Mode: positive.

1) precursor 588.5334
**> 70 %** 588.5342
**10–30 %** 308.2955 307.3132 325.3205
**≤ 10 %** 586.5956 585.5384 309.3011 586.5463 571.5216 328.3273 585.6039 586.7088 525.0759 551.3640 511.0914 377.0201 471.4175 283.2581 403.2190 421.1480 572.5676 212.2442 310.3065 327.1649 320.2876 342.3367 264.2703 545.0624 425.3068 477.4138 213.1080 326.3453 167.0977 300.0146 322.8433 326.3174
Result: The ion is C36H71NNaO3+. Another ion of the same compound would help confirm this. tR 12.1 min.

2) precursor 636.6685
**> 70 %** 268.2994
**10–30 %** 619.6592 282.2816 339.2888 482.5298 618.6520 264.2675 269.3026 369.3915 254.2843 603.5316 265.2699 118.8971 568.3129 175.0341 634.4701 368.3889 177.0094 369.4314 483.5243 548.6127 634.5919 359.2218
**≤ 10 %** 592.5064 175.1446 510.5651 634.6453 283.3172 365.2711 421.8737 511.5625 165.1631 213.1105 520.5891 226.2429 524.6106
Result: Ranked ion formulas (unconfirmed): C42H86NO2+ 0.38. Low-mass fragments fit 165.1631 C12H21+. tR 12.8 min.

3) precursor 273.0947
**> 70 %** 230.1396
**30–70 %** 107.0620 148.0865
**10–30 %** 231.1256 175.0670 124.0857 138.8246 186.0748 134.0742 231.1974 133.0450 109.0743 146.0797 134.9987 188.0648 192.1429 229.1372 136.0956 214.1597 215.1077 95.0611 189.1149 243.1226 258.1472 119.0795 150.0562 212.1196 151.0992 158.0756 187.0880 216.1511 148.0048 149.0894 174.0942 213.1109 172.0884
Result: Low-mass fragments fit 136.0956 C5H14NO3+, 95.0611 C5H7N2+. tR 13.1 min.

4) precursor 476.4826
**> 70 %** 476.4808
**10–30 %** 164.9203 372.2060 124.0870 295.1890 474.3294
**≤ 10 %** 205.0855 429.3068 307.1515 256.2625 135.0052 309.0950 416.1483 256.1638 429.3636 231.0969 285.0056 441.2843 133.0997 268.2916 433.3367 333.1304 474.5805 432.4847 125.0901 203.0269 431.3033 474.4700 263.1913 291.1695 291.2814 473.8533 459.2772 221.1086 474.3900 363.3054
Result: Best ion formula, uncertain: C30H63NNaO+. Another ion of the same compound would help confirm this. tR 12.1 min.

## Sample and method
Source given for the study: Pseudomonas aeruginosa group
Mass spectrometer: maXis
Run details: setting: pH 5; material: sputum culture in artificial CF medium; health: cystic fibrosis
Study: WinCF pH Experiments
Repository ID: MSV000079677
